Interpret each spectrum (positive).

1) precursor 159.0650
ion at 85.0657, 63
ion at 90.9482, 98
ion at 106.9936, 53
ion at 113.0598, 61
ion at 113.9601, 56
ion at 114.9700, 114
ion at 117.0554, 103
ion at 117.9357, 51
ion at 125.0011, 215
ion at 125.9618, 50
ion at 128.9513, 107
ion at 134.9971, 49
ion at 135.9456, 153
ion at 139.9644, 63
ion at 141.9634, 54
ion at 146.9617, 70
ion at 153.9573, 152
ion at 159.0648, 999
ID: Ion formula probably C7H11O4+. A better scan would help confirm this. Retention time: 65 s.

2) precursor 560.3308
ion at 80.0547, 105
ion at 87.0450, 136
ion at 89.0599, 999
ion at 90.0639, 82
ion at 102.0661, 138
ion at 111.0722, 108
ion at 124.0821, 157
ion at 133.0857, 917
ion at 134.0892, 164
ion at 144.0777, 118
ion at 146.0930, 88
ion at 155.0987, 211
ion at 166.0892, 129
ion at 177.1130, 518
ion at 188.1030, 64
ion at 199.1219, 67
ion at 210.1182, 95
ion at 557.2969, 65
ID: Fragments with one fitting formula: 133.0857 C6H13O3+, 89.0599 C4H9O2+. Often a marker: 133.0857 (polyethylene glycol unit), 89.0599 (polyethylene glycol unit); isomers are possible. Retention time: 158 s.

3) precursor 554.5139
ion at 81.0684, 126
ion at 83.0868, 98
ion at 91.0553, 80
ion at 95.0851, 133 <C7H11+>
ion at 96.0800, 96 <C6H10N+>
ion at 105.0447, 92
ion at 109.1058, 105
ion at 124.0893, 85
ion at 252.2670, 105 <C17H34N+>
ion at 262.2528, 187 <C18H32N+>
ion at 264.2692, 999 <C18H34N+>
ion at 265.2721, 174
ion at 270.2774, 106 <C17H36NO+>
ion at 313.1781, 85
ion at 518.4922, 92 <C34H64NO2+ (loss of 2 H2O)>
ion at 536.5043, 294 <C34H66NO3+ (loss of H2O)>
ion at 537.5085, 113
ion at 538.5225, 302
ID: Likely the lipid Cer 34:1;O3 (C34H67NO4, [M+H]+). Confidence 0.75. Retention time: 483 s.

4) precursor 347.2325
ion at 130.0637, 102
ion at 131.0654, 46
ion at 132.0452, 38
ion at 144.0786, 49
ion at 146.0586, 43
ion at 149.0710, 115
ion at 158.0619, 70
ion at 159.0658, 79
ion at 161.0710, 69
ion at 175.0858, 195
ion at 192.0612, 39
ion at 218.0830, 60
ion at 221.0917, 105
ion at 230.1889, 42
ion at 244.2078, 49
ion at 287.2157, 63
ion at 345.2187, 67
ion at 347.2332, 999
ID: C20H31N2O3+; most likely C20H30N2O3 as [M+H]+. No structure assigned. Retention time: 209 s.

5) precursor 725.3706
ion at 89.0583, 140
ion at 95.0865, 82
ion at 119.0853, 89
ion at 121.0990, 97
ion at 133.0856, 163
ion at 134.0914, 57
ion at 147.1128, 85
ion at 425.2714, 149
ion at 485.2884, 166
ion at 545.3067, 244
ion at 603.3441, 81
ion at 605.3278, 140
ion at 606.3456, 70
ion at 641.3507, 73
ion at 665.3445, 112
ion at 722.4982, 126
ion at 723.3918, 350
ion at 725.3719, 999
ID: Neutral losses: C6H12O6 to 545.3067. Fragments with one fitting formula: 133.0856 C6H13O3+, 119.0853 C9H11+. Often a marker: 133.0856 (polyethylene glycol unit); isomers are possible. Retention time: 267 s.

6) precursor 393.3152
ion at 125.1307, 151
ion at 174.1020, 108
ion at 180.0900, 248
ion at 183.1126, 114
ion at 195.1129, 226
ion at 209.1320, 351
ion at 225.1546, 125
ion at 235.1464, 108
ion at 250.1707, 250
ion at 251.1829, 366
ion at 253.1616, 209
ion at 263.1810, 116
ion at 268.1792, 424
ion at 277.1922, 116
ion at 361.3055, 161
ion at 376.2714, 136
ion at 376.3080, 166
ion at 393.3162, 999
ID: Ion formula probably C28H41O+. A better scan would help confirm this. Much of the strong signal is not assigned to this ion. Retention time: 493 s.

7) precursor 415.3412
ion at 95.0844, 80 <C7H11+>
ion at 119.0867, 48
ion at 121.1018, 50 <C9H13+>
ion at 133.0866, 57
ion at 149.0957, 921 <C10H13O+>
ion at 150.0990, 102
ion at 309.2784, 999 <C20H37O2+>
ion at 310.2805, 170
ion at 413.3787, 63
ID: [M+H]+ of C24H46O5; a weak lead is 2-[2-(2-hydroxyethoxy)ethoxy]ethyl (Z)-octadec-9-enoate, CCCCCCCCC=CCCCCCCCC(=O)OCCOCCOCCO or something close to it. A better scan would help confirm this. Confidence 0.51. Retention time: 377 s.
Ranked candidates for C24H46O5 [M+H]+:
- 2-[2-(2-hydroxyethoxy)ethoxy]ethyl (Z)-octadec-9-enoate, CCCCCCCCC=CCCCCCCCC(=O)OCCOCCOCCO: 0.51
- none of these: 0.49

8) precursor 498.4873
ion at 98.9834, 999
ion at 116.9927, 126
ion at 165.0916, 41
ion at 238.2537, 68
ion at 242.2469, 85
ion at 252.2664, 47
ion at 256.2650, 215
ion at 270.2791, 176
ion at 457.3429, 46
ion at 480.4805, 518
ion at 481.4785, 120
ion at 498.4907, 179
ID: Composition C31H64NO3+; not identified further. A better scan would help confirm this. Much of the strong signal is not assigned to this ion. Retention time: 483 s.

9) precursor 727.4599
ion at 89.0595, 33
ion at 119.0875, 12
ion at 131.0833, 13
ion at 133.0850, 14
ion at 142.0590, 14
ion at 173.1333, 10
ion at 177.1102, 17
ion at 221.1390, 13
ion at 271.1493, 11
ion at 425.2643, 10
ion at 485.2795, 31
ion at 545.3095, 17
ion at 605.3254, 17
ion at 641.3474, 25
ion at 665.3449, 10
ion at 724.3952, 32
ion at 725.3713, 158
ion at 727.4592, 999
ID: Fragments with one fitting formula: 89.0595 C4H9O2+. Often a marker: 89.0595 (polyethylene glycol unit); isomers are possible. Retention time: 269 s.

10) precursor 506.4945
ion at 98.9849, 56
ion at 264.2675, 999 <C18H34N+>
ion at 265.2723, 249
ion at 282.2794, 207 <C18H36NO+>
ion at 506.4897, 172 <precursor>
ID: Ion formula probably C33H64NO2+. Confidence 0.81. Retention time: 506 s.

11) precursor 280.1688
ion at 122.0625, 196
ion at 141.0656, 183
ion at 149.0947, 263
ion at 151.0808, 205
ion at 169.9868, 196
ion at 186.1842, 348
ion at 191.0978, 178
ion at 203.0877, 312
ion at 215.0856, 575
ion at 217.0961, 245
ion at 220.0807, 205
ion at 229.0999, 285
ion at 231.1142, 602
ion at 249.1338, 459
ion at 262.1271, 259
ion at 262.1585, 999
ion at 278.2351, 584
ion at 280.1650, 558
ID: Neutral losses: H2O to 262.1585. Retention time: 169 s.

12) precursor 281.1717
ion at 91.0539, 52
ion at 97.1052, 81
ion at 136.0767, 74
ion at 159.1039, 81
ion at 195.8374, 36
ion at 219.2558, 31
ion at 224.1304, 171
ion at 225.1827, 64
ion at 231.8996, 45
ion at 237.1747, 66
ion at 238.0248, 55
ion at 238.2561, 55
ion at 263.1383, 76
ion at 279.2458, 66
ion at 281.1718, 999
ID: Composition C14H26NaO4+; not identified further. Another ion of the same compound would help confirm this. Retention time: 276 s.

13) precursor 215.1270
ion at 95.0854, 999 <C7H11+>
ion at 96.0883, 71
ion at 98.0120, 62
ion at 113.0979, 84
ion at 115.0738, 60
ion at 116.0290, 84
ion at 119.0696, 69 <C5H11O3+ (loss of C6H8O)>
ion at 131.9271, 102
ion at 149.0119, 95
ion at 149.9374, 58
ion at 150.1341, 75
ion at 153.0313, 115
ion at 154.1307, 135
ion at 155.1077, 82
ion at 198.9974, 73
ID: C11H19O4+; most likely C11H18O4 as [M+H]+. No structure assigned. A better scan would help confirm this. Confidence 0.91. Retention time: 177 s.

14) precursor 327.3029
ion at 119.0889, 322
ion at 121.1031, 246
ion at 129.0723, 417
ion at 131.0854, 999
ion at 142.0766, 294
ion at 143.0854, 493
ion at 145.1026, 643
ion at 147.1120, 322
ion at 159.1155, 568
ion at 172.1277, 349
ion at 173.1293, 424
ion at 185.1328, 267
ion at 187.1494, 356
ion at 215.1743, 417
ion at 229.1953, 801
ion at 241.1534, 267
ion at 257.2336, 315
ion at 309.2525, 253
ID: Fragments with one fitting formula: 159.1155 C12H15+, 143.0854 C11H11+, 131.0854 C10H11+. Retention time: 451 s.

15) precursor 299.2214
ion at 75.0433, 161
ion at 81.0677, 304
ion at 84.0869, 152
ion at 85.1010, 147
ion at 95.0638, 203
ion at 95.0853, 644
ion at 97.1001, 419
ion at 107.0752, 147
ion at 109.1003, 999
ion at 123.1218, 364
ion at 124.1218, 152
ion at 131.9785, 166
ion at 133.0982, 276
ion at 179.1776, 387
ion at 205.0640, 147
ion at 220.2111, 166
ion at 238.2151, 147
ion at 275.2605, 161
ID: C17H31O4+; most likely C17H30O4 as [M+H]+. No structure assigned. Much of the strong signal is not assigned to this ion. Retention time: 270 s.

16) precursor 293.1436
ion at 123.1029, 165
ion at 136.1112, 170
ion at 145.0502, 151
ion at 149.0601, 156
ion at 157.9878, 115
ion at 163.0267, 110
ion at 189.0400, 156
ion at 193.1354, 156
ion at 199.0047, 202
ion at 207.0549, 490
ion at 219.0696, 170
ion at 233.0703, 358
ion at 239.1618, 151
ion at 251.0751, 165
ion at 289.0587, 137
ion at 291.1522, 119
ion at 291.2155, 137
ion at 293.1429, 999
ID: Fragments with one fitting formula: 136.1112 C9H14N+. Retention time: 133 s.

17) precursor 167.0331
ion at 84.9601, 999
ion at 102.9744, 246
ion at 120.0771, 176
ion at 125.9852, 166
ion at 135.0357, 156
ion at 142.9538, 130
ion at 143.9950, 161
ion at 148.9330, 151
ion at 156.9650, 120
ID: Likely inorganic or metal-containing ion. Confidence 0.80. Retention time: 78 s.

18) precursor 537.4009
ion at 89.0591, 61 <C4H9O2+>
ion at 133.0852, 65 <C6H13O3+>
ion at 255.2321, 999 <C16H31O2+>
ion at 256.2366, 175
ion at 535.3246, 127
ID: [M+H]+ of C28H56O9; a weak lead is CCCCCCCCCCCCCC(=O)OCCOCCOCCOCCOCCOCCOCCO or something close to it. Likely class: Fatty Acyls. Confidence 0.68. Retention time: 307 s.
Ranked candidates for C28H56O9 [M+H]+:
- CCCCCCCCCCCCCC(=O)OCCOCCOCCOCCOCCOCCOCCO: 0.68
- none of these: 0.32

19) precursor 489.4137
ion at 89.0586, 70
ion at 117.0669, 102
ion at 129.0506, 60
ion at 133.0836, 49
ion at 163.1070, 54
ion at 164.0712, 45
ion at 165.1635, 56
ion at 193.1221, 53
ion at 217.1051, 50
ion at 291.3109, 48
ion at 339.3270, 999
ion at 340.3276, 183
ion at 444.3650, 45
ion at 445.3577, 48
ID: Fragments with one fitting formula: 165.1635 C12H21+, 163.1070 C6H15N2O3+, 89.0586 C4H9O2+. Retention time: 448 s.

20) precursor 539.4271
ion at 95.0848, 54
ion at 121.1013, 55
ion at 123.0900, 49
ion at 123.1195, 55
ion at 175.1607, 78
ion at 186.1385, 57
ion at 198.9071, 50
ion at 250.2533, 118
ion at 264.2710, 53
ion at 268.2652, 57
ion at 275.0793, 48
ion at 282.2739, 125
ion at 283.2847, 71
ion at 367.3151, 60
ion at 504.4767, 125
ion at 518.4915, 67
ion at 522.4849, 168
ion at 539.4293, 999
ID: Fragments with one fitting formula: 121.1013 C9H13+, 95.0848 C7H11+. Retention time: 485 s.

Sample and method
Organism or sample type: Homo sapiens
MS platform: maXis
Study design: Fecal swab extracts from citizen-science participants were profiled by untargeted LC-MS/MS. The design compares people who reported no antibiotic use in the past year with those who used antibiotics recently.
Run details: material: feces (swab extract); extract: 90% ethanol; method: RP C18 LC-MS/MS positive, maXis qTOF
Study: AMG 500 antibiotics 09222016
